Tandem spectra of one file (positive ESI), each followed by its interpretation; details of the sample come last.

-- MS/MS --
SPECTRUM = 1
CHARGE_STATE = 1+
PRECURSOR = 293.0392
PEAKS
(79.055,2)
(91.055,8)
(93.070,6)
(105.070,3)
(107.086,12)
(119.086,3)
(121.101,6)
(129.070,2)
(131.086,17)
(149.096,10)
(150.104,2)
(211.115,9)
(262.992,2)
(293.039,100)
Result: Small ions: 91.055 C7H7+, 79.055 C6H7+. Possible markers: 91.055 (benzyl or tropylium). tR 3.1 min.

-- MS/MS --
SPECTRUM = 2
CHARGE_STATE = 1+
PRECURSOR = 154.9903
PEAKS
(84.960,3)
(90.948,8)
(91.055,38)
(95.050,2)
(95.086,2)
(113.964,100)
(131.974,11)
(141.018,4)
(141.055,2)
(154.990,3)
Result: Likely iron adduct ion: FeC4H7N2O+. tR 3.1 min.

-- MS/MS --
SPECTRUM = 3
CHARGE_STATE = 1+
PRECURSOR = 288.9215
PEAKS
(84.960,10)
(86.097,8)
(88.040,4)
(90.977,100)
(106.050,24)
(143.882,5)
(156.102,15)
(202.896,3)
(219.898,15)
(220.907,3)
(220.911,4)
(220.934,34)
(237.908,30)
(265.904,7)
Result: Reads as inorganic or metal-containing ion. tR 3.2 min.

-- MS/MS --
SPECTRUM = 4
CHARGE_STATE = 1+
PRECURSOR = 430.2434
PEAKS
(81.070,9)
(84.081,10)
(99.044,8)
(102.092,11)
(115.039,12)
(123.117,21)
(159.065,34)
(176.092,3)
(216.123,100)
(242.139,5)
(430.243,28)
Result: Likely COC(=O)CCC(=O)OCCN1C(C)(C)CC(OC(=O)CCC(=O)OC)CC1(C)C (C21H35NO8, [M+H]+). Class: Carboxylic acids and derivatives. tR 3.2 min.
Peak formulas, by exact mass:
  81.070 C6H9+
  84.081 C5H10N+ tetrahydropyridinium (piperidine type)
  99.044 C5H7O2+
  102.092 C5H12NO+
  115.039 C5H7O3+ (*C(=O)CCC(=O)OC)
  123.117 C9H15+
  159.065 C7H11O4+ (*CCOC(=O)CCC(=O)OC)
  216.123 C10H18NO4+
  242.139 C12H20NO4+
  430.243 C21H36NO8+ precursor
Ranked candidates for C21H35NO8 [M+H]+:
  COC(=O)CCC(=O)OCCN1C(C)(C)CC(OC(=O)CCC(=O)OC)CC1(C)C: 78%
  other: 22%

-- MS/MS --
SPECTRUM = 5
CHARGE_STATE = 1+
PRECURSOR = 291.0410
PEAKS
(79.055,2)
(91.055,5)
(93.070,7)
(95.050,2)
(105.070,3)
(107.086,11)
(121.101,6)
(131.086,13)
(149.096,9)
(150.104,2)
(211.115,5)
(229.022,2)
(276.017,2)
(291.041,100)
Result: Small ions: 131.086 C10H11+, 105.070 C8H9+, 95.050 C6H7O+, 93.070 C7H9+, 91.055 C7H7+, 79.055 C6H7+. Possible markers: 91.055 (benzyl or tropylium). tR 3.2 min.

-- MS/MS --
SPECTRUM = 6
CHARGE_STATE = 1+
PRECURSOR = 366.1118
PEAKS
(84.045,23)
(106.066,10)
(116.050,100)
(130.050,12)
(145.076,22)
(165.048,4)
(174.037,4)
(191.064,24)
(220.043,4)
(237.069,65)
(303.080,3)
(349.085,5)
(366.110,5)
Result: Tentative formulas, best first: C16H20N3O5S+, score 0.78. Top candidate: [M+H]+ of C16H19N3O5S. If C16H20N3O5S+: fragment formulas: 349.085 C16H17N2O5S+, 237.069 C11H13N2O2S+, 191.064 C10H11N2S+, 165.048 C8H9N2S+, 145.076 C9H9N2+, 130.050 C5H8NO3+, 116.050 C8H6N+, 106.066 C7H8N+, 84.045 C4H6NO+. Neutral losses: C5H7NO3 to 237.069. tR 3.2 min.

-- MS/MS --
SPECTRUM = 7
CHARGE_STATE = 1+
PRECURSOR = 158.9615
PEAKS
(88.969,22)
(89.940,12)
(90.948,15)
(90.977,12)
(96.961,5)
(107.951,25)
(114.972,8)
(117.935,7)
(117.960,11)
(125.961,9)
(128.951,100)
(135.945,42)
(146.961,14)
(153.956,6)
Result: Reads as inorganic or metal-containing ion. tR 3.3 min.

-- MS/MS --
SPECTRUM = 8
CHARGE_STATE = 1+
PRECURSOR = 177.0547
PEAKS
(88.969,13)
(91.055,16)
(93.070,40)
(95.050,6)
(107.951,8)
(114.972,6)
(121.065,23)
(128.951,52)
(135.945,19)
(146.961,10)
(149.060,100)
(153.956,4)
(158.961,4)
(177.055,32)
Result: Ion formula probably C10H9O3+. tR 3.3 min.
Peak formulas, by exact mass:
  91.055 C7H7+
  93.070 C7H9+
  95.050 C6H7O+
  121.065 C8H9O+
  149.060 C9H9O2+
  177.055 C10H9O3+ precursor

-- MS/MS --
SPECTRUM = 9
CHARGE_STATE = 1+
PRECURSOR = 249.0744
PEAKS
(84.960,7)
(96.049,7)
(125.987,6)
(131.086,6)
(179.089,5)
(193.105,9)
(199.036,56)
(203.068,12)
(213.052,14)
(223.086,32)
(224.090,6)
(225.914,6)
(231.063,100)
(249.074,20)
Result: C11H14NaO5+; most likely C11H14O5 as [M+Na]+. No structure assigned. tR 3.3 min.
Peak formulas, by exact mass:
  131.086 C10H11+
  203.068 C10H12NaO3+
  231.063 C11H12NaO4+
  249.074 C11H14NaO5+ precursor
Ranked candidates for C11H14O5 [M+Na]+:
  Genipin, COC(=O)C1=COC(O)C2C(CO)=CCC12: 37%
  COC(=O)C1=C2CCC(C)=C2C(O)OC1O: 10%
  other: 53%

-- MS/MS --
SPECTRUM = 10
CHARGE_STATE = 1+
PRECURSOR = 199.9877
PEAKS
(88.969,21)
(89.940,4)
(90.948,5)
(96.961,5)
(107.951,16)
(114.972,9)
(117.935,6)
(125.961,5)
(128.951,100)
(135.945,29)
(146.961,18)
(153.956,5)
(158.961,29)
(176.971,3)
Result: Reads as inorganic or metal-containing ion. tR 3.4 min.

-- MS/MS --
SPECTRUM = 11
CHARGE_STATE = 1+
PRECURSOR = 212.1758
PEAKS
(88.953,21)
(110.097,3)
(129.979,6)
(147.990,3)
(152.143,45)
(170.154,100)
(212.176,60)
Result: C11H22N3O+; most likely C11H21N3O as [M+H]+. No structure assigned. tR 3.4 min.
Peak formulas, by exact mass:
  152.143 C10H18N+
  170.154 C10H20NO+
  212.176 C11H22N3O+ precursor

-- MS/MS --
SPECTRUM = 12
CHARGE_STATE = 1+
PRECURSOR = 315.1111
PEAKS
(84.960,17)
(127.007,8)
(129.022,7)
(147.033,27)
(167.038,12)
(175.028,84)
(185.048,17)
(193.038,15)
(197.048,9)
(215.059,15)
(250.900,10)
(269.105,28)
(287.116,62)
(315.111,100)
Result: Likely calcium adduct ion: CaC13H23O6+. tR 3.5 min.

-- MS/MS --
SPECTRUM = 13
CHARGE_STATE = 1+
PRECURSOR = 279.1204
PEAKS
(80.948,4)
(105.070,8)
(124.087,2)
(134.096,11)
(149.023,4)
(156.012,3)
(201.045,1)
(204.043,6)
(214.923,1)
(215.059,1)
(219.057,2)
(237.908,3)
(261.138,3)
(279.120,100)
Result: Small ions: 134.096 C9H12N+, 105.070 C8H9+. tR 3.5 min.

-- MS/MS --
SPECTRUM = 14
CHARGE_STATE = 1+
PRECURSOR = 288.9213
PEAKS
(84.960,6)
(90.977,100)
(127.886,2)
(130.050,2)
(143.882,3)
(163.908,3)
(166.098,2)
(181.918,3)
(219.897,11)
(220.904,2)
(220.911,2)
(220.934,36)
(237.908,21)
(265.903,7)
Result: Reads as inorganic or metal-containing ion. tR 3.6 min.

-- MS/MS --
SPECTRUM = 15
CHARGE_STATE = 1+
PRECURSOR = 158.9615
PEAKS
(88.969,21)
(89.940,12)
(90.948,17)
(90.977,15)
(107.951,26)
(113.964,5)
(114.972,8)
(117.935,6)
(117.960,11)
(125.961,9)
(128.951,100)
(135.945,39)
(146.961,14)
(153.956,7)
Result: Reads as inorganic or metal-containing ion. tR 3.6 min.

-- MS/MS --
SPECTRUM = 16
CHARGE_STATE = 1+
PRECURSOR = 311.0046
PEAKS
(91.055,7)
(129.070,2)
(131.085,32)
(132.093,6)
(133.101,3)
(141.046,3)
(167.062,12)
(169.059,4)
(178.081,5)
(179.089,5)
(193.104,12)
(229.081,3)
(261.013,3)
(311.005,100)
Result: Small ions: 91.055 C7H7+. Possible markers: 91.055 (benzyl or tropylium). tR 3.7 min.

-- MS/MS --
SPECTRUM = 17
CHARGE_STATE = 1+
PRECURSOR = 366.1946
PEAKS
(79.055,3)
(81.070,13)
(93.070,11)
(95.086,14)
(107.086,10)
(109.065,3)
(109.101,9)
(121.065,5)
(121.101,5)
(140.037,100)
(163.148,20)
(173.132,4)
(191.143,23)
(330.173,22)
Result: Tentative formulas, best first: C16H32NO6S+, score 0.23. Small ions: 163.148 C12H19+, 121.101 C9H13+, 109.101 C8H13+, 107.086 C8H11+, 95.086 C7H11+, 93.070 C7H9+, 81.070 C6H9+. tR 3.7 min.

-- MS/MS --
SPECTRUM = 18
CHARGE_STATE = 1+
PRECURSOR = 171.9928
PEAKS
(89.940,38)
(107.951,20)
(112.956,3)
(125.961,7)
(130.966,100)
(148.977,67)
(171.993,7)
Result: Reads as inorganic or metal-containing ion. tR 3.8 min.

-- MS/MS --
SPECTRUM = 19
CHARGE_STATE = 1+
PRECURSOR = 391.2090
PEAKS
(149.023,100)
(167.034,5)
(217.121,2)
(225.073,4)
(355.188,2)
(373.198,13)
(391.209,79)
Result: Ion formula probably C20H32NaO6+. tR 3.9 min.
Peak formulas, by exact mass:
  149.023 C8H5O3+
  167.034 C8H7O4+
  225.073 C9H14NaO5+
  373.198 C20H30NaO5+
  391.209 C20H32NaO6+ precursor

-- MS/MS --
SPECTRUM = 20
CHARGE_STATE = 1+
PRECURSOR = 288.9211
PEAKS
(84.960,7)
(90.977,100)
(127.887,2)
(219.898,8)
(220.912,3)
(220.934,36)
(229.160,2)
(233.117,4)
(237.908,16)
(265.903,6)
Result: Reads as inorganic or metal-containing ion. tR 3.9 min.

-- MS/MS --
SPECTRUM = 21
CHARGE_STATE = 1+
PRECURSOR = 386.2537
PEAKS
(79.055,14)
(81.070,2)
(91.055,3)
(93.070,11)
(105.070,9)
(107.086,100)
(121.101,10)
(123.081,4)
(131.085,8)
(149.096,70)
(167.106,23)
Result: C20H36NO6+; most likely C10H16O3 as [2M+NH4]+. No structure assigned. This ion alone may not settle the call. tR 4.0 min.
Peak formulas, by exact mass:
  79.055 C6H7+
  93.070 C7H9+
  105.070 C8H9+
  107.086 C8H11+
  121.101 C9H13+
  131.085 C10H11+
  149.096 C10H13O+
  167.106 C10H15O2+

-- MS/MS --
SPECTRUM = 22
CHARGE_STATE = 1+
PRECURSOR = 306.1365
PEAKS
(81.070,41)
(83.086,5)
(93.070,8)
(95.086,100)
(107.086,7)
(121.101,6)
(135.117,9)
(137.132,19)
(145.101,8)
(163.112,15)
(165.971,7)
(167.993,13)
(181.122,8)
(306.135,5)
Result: Ion formula probably C13H24NO5S+. tR 4.0 min.
Peak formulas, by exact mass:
  81.070 C6H9+
  83.086 C6H11+
  93.070 C7H9+
  95.086 C7H11+
  107.086 C8H11+
  121.101 C9H13+
  135.117 C10H15+
  137.132 C10H17+
  145.101 C11H13+
  163.112 C11H15O+
  181.122 C11H17O2+
  306.135 C13H24NO5S+ precursor

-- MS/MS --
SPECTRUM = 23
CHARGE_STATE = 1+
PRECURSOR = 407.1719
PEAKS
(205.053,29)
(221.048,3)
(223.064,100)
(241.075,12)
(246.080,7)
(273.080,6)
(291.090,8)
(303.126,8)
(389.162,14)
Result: Reads as siloxane background ion. tR 4.0 min.

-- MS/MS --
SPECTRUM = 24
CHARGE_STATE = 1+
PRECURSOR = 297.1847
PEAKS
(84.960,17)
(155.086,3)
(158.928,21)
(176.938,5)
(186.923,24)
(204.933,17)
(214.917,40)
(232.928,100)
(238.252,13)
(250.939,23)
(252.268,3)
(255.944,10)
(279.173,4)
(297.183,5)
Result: Ion formula probably C20H25O2+. A better scan would help confirm this. Some main peaks are unassigned, so the spectrum may be mixed. tR 4.0 min.

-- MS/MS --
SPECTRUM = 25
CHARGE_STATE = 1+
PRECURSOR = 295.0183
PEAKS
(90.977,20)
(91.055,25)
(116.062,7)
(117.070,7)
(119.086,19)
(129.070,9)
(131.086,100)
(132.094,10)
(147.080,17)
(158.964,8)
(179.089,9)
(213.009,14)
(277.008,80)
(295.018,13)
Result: Tentative formulas, best first: C11H12BrN4O+, score 0.48. Neutral losses: H2O to 277.008. Small ions: 91.055 C7H7+. Possible markers: 91.055 (benzyl or tropylium). tR 4.0 min.

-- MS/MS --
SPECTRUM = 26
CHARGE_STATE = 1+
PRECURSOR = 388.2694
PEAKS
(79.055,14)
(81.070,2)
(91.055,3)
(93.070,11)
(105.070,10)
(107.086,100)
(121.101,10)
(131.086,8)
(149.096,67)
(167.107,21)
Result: C20H38NO6+; most likely C20H34O6 as [M+NH4]+. No structure assigned. tR 4.1 min.
Peak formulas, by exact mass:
  79.055 C6H7+
  93.070 C7H9+
  105.070 C8H9+
  107.086 C8H11+
  121.101 C9H13+
  131.086 C10H11+
  149.096 C10H13O+
  167.107 C10H15O2+

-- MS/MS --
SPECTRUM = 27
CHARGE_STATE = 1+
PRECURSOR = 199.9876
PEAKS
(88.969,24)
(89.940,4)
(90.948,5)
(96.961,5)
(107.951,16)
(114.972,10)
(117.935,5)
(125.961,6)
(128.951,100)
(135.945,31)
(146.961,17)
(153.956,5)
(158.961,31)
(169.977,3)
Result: Reads as inorganic or metal-containing ion. tR 4.2 min.

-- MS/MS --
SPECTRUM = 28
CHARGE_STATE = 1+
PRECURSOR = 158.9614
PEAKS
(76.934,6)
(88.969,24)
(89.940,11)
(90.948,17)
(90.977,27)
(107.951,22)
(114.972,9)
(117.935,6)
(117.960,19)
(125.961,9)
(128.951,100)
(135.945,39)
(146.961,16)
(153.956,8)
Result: Reads as inorganic or metal-containing ion. tR 4.2 min.

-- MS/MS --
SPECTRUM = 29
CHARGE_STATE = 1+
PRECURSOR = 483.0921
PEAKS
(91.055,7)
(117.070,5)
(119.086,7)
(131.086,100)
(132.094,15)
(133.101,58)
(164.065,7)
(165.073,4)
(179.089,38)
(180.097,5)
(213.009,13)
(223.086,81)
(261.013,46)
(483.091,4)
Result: Small ions: 133.101 C10H13+, 131.086 C10H11+, 119.086 C9H11+, 91.055 C7H7+. tR 4.3 min.

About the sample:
Species: Stachytarpheta cayennensis
Mass spectrometer: Q Exactive
Preparation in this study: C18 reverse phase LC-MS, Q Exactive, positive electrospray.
Sample metadata: material: plant; method: C18 reverse phase, positive mode, Q Exactive; extract: methanol-water (4:1); latitude and longitude as deposited: 21.64 N, 158.07 W
Title: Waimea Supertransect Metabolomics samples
